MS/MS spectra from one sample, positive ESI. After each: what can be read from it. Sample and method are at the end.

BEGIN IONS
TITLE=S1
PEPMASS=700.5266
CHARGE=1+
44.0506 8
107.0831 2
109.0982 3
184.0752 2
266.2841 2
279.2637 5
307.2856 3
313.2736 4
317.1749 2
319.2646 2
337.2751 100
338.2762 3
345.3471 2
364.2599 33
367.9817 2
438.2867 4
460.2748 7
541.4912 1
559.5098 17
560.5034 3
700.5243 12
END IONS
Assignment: Tentatively the lipid PE O-34:3 (C39H74NO7P, [M+H]+). Observed at 13.9 min.
Fragment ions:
  m/z 337.2751 C24H35N+•
  m/z 364.2599 C18H39NO4P+
  m/z 559.5098 C37H67O3+ (C2H8NO4P lost)
  m/z 700.5243 precursor

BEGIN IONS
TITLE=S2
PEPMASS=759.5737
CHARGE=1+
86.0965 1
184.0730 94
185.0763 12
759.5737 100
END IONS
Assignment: Likely the lipid PC 34:2 (C42H80NO8P, [M+H]+). The selected precursor is its M+1 isotope peak. Observed at 13.9 min.

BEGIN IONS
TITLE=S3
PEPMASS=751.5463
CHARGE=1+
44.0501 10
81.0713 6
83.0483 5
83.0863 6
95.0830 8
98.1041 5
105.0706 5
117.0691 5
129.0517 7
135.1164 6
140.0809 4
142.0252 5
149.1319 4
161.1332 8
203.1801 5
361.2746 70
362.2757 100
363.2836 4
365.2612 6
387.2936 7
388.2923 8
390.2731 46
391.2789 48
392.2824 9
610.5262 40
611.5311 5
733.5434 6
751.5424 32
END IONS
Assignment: Neutral losses: C2H8NO4P to 610.5262. By mass alone: 135.1164 C10H15+, 117.0691 C9H9+, 44.0501 C2H6N+. Observed at 13.9 min.

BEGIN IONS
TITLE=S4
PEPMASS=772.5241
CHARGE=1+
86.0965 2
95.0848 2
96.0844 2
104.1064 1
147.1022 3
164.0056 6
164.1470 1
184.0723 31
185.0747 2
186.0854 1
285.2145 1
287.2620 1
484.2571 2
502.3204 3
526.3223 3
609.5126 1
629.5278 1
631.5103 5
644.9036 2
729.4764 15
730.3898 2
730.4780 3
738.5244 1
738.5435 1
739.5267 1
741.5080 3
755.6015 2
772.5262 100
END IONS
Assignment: Best ion formula, uncertain: C43H76NNaO7P+. Likely class: Glycerophospholipids. Observed at 14.0 min.
Fragment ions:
  m/z 86.0965 C5H12N+
  m/z 95.0848 C7H11+
  m/z 147.1022 C7H15O3+
  m/z 484.2571 C26H40NNaO4P+
  m/z 772.5262 precursor

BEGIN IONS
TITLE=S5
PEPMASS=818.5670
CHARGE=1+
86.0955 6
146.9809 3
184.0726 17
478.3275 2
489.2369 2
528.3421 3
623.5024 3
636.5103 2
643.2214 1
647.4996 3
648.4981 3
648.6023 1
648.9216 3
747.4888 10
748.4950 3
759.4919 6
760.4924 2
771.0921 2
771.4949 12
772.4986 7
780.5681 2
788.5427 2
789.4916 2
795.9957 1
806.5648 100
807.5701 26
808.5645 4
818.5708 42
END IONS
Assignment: Best ion formula, uncertain: C45H82NNaO8P+. Observed at 14.0 min.
Fragment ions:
  m/z 86.0955 C5H12N+
  m/z 747.4888 C41H73NaO8P+ (C4H9N lost)
  m/z 759.4919 C42H73NaO8P+ (C3H9N lost)
  m/z 818.5708 precursor

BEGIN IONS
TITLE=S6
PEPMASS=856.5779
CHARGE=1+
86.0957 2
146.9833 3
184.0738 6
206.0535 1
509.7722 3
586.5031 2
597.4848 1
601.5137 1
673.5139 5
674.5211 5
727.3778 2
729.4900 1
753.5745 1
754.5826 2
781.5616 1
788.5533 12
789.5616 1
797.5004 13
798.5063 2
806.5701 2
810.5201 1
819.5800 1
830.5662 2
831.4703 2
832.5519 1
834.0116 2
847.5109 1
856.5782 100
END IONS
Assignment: Neutral losses: C3H9N to 797.5004. By mass alone: 86.0957 C5H12N+. Observed at 14.1 min.

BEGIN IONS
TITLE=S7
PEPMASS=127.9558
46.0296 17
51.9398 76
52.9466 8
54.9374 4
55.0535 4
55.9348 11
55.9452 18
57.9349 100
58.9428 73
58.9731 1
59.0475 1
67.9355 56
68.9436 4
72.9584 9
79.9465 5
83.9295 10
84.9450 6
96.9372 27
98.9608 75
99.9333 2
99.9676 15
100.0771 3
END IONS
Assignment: Reads as inorganic or metal-containing ion. Observed at 14.1 min.

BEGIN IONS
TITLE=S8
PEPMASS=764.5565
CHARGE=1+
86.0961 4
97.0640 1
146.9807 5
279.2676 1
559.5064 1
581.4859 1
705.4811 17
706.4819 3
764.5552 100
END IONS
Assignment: Best ion formula, uncertain: C42H80NNaO7P+. Likely class: Glycerophospholipids. Observed at 14.1 min.
Fragment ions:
  m/z 86.0961 C5H12N+
  m/z 146.9807 C2H5NaO4P+
  m/z 705.4811 C39H71NaO7P+ (C3H9N lost)
  m/z 764.5552 precursor

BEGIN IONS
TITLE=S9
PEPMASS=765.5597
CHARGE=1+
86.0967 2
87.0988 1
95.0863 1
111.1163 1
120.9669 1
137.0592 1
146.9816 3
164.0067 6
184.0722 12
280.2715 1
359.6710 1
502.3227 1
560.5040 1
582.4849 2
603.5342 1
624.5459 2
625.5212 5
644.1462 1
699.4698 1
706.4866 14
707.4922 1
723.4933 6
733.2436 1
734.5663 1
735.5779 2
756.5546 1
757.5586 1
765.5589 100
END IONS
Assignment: Neutral losses: C3H9N to 706.4866. By mass alone: 111.1163 C8H15+, 86.0967 C5H12N+. Observed at 14.2 min.

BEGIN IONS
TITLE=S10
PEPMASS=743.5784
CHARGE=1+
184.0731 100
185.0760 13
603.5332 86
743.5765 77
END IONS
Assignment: Likely the lipid PC O-34:3 (C42H80NO7P, [M+H]+). The selected precursor is its M+1 isotope peak. Observed at 14.2 min.

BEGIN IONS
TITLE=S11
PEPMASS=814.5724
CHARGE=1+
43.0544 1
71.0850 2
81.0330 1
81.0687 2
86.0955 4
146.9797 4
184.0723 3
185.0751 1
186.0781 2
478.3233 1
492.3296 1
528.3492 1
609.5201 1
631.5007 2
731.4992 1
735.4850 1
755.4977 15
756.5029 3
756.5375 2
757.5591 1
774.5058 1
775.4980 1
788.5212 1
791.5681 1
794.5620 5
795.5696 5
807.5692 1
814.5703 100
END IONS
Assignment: Best ion formula, uncertain: C46H82NNaO7P+. Likely class: Glycerophospholipids. Observed at 14.2 min.
Fragment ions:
  m/z 43.0544 C3H7+
  m/z 71.0850 C5H11+
  m/z 81.0330 C5H5O+
  m/z 86.0955 C5H12N+
  m/z 478.3233 C22H50NNaO6P+
  m/z 755.4977 C43H73NaO7P+ (C3H9N lost)
  m/z 756.5375 C44H78NaO6P+•
  m/z 814.5703 precursor

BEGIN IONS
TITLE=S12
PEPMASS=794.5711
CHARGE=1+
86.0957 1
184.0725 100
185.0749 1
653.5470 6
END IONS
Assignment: Best ion formula, uncertain: C45H81NO8P+. Likely class: Glycerophospholipids. Observed at 14.3 min.
Fragment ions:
  m/z 184.0725 C5H15NO4P+

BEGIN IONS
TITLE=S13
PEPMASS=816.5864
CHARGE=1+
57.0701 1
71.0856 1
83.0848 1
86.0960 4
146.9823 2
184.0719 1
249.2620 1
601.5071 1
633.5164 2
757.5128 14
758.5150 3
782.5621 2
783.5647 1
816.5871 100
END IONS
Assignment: Ion C46H84NNaO7P+, likely [M+Na]+ of C46H84NO7P; structure open. Likely class: Glycerophospholipids. Observed at 14.4 min.
Fragment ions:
  m/z 71.0856 C5H11+
  m/z 83.0848 C6H11+
  m/z 86.0960 C5H12N+
  m/z 146.9823 C2H5NaO4P+
  m/z 757.5128 C43H75NaO7P+ (C3H9N lost)
  m/z 816.5871 precursor

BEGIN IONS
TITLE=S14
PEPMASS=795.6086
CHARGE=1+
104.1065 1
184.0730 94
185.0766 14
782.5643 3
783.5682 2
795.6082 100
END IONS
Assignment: Likely the lipid PC O-38:5 (C46H84NO7P, [M+H]+). The selected precursor is its M+1 isotope peak. Observed at 14.4 min.

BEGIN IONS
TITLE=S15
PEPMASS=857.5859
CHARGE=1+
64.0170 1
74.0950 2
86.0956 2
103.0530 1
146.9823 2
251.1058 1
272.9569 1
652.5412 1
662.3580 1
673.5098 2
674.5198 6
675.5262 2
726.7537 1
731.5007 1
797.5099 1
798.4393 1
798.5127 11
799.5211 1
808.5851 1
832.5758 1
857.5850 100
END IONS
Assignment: Likely the lipid PC 40:6 (C48H84NO8P, [M+Na]+). The selected precursor is its M+1 isotope peak. Observed at 14.4 min.

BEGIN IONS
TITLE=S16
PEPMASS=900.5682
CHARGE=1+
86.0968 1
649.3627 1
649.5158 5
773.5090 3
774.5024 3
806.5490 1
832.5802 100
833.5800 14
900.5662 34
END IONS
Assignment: Best ion formula, uncertain: C49H84NNaO10P+. This ion alone may not settle the call. Observed at 14.5 min.

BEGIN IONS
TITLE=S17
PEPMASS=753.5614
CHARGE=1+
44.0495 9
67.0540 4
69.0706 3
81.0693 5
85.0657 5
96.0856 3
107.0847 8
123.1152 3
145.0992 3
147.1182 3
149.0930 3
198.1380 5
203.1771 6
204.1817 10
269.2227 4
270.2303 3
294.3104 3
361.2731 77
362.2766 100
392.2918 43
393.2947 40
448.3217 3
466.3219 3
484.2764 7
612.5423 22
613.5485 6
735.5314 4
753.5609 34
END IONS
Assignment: Best ion formula, uncertain: C43H79NO7P+. The selected precursor is its M+1 isotope peak. Observed at 14.5 min.

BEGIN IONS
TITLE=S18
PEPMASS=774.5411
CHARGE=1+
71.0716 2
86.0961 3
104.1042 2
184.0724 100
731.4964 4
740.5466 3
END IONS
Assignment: Best ion formula, uncertain: C43H78NNaO7P+. Likely class: Glycerophospholipids. This ion alone may not settle the call. Observed at 14.6 min.
Fragment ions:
  m/z 731.4964 C41H73NaO7P+ (C2H5N lost)

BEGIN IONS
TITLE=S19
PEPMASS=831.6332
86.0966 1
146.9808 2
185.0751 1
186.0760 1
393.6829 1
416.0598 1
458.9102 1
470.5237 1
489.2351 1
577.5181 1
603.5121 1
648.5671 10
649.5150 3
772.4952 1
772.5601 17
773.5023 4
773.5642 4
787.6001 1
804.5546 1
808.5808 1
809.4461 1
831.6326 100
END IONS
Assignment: Likely the lipid SM 42:4;O2 (C47H89N2O6P, [M+Na]+). Observed at 14.7 min.
Fragment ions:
  m/z 86.0966 C5H12N+
  m/z 146.9808 C2H5NaO4P+
  m/z 772.5601 C44H80NNaO6P+ (C3H9N lost)
  m/z 831.6326 precursor

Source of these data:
Source: Homo sapiens
Acquired on: 6545 Q-TOF LC/MS
This injection: dose: 5 uL injection; method: reversed-phase LC
Project: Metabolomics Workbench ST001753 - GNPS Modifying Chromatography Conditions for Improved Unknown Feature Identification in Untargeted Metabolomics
